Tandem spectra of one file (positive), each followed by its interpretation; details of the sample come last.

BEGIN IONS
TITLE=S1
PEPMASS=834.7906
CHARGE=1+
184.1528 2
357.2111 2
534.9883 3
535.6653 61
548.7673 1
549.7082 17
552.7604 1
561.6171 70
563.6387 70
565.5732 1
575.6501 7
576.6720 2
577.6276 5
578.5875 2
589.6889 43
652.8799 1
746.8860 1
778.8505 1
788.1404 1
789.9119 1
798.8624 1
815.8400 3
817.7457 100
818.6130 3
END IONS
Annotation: Ion formula probably C53H104NO5+. Retention time: 71.7 min.

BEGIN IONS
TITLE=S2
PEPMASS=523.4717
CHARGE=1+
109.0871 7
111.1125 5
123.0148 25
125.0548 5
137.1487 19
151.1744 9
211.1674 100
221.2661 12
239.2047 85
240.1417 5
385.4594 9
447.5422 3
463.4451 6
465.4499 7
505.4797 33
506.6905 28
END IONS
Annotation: Composition C33H63O4+; not identified further. This scan alone may not settle the call. Retention time: 71.8 min.

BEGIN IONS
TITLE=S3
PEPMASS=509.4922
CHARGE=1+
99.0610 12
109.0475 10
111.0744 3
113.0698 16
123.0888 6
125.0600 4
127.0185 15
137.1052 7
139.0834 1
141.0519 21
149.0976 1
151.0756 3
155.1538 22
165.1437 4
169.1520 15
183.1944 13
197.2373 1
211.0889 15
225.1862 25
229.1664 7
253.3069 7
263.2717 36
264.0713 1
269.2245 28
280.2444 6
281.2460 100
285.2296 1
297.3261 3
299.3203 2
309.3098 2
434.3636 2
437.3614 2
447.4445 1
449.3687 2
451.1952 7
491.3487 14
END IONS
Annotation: Ion formula probably C33H65O3+. This scan alone may not settle the call. Retention time: 71.7 min.

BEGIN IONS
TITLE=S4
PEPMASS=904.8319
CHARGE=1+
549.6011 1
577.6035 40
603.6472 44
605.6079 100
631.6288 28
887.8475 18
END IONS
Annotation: Composition C57H110NO6+; not identified further. This scan alone may not settle the call. Retention time: 71.8 min.

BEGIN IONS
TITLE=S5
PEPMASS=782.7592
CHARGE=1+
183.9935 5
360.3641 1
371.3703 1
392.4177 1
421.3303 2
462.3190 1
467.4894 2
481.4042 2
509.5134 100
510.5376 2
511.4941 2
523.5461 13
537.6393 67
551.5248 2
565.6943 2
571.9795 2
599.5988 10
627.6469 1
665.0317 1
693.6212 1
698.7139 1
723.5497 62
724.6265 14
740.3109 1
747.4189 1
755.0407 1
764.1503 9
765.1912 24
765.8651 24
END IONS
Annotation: Ion formula probably C49H100NO5+. Retention time: 71.7 min.

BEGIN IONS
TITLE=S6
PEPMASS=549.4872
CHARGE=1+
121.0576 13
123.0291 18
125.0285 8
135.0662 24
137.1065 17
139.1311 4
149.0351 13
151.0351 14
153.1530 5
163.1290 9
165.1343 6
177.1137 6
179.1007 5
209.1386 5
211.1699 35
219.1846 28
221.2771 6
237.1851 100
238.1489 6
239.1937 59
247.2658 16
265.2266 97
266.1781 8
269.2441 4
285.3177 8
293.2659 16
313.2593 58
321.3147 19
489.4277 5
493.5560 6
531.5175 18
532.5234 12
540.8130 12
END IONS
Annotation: Ion formula probably C35H65O4+. Retention time: 71.8 min.

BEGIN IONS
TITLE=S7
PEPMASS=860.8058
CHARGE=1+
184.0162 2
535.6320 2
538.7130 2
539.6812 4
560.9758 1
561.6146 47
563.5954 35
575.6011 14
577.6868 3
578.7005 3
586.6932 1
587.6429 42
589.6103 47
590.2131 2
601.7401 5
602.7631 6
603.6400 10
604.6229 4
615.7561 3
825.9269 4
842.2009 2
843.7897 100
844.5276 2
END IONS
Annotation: Ion formula probably C55H106NO5+. This scan alone may not settle the call. Retention time: 71.8 min.

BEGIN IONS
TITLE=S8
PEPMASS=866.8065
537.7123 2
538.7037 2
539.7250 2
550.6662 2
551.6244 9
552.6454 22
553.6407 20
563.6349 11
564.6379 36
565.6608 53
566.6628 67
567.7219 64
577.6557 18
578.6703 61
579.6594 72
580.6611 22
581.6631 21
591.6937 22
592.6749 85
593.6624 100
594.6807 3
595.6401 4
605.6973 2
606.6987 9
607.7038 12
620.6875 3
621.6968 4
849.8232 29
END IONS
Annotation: Ion formula probably C54H106NO6+. The selected precursor is its M+2 isotope peak. Retention time: 71.6 min.

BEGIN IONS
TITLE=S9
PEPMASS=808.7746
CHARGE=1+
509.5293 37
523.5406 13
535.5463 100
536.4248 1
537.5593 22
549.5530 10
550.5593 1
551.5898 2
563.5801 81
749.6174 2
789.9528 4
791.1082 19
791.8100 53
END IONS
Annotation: Ion formula probably C51H102NO5+. Retention time: 71.7 min.

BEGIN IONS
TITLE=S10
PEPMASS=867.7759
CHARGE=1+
91.0538 3
95.0853 9 C7H11+
105.0700 3
109.1009 7 C8H13+
117.0698 6 C9H9+
119.0858 4 C9H11+
121.1013 4 C9H13+
131.0854 11 C10H11+
133.1011 6 C10H13+
143.0865 3
145.1013 13 C11H13+
147.1168 3
159.1171 14 C12H15+
161.1324 3
171.1169 5 C13H15+
173.1328 10 C13H17+
175.1488 3
184.0738 6
185.1329 4
187.1479 11 C14H19+
189.1640 4
199.1489 3
201.1641 26 C15H21+
202.1672 6
203.1800 4 C15H23+
213.1633 6 C16H21+
215.1794 15 C16H23+
216.1831 5
285.2578 6 C21H33+
295.2423 12 C22H31+
296.2457 5
313.2527 100 C22H33O+
314.2563 43
369.2815 5
629.5499 3
867.7749 10 C57H103O5+ (precursor)
END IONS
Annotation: Ion formula probably C57H103O5+. Retention time: 71.7 min.

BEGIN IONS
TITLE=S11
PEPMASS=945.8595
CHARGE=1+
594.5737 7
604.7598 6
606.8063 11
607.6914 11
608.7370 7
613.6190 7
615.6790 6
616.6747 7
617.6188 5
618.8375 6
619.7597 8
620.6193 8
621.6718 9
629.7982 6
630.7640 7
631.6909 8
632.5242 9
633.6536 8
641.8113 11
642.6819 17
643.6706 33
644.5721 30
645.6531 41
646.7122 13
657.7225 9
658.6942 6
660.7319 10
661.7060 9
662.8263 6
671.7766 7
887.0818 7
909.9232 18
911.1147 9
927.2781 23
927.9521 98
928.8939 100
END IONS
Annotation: Ion formula probably C59H113N2O6+. Another ion of the same compound would help confirm this. Retention time: 71.9 min.

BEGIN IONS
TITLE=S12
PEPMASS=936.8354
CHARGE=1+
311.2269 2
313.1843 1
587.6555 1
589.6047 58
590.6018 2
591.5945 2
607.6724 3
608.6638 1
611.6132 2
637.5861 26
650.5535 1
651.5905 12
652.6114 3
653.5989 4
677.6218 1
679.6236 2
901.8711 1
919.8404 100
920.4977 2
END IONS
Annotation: Ion formula probably C61H110NO5+. This scan alone may not settle the call. Retention time: 71.7 min.

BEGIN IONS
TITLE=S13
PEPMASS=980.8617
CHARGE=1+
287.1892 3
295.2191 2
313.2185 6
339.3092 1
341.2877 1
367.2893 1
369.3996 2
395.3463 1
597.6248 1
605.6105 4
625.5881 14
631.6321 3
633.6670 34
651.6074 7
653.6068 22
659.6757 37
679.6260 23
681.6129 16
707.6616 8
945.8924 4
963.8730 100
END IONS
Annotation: Ion formula probably C63H114NO6+. Retention time: 71.9 min.

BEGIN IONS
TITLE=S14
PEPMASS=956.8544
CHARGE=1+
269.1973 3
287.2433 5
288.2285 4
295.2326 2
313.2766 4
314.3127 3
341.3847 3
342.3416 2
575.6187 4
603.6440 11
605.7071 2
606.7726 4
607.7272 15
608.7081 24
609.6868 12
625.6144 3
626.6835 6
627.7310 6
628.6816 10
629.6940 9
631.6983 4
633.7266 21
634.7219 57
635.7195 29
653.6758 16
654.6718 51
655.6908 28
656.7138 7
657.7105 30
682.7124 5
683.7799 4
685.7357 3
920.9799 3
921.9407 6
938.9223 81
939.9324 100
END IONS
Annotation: Ion formula probably C61H112NO6+. The selected precursor is its M+2 isotope peak. Retention time: 71.9 min.

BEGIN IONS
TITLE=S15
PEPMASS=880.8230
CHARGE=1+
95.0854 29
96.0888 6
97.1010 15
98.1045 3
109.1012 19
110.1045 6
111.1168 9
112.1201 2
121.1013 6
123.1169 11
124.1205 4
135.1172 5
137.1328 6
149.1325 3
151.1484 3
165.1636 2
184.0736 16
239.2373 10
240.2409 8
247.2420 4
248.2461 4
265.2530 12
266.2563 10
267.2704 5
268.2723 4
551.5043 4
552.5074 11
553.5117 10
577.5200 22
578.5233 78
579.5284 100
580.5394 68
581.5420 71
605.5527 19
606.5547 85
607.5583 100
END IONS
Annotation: Ion formula probably C55H108NO6+. The selected precursor is its M+2 isotope peak. Retention time: 71.9 min.

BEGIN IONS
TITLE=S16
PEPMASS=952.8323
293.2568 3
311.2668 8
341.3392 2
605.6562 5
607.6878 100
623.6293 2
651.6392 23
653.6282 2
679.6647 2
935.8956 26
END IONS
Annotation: Ion formula probably C61H110NO6+. Retention time: 71.7 min.

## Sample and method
Source: Homo sapiens
Instrument: LTQ Orbitrap Velos
Preparation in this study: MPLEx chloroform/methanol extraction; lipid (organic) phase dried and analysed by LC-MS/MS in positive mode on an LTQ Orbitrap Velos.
Material: Calu-3 2B4 cells
Time: 18 hours
Method: lipidomics, positive mode
Treatment: MERS-CoV delta16 mutant infection
Data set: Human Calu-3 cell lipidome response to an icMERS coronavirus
